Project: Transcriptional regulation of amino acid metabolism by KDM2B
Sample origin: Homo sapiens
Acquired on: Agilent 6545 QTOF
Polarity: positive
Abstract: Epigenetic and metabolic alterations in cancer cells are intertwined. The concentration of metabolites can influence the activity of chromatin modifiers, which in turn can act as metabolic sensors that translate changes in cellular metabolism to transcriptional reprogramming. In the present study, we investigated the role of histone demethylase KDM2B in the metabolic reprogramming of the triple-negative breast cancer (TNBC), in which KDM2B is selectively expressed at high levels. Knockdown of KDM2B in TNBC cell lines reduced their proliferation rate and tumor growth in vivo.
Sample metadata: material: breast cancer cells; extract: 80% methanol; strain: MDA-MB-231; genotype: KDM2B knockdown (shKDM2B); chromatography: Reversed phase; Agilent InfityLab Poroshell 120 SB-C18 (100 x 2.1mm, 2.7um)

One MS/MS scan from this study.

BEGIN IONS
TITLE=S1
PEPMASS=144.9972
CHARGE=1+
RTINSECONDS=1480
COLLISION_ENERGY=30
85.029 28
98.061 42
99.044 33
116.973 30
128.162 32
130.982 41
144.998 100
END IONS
Likely inorganic or metal-containing ion. A better scan would help confirm this. (p = 0.78)
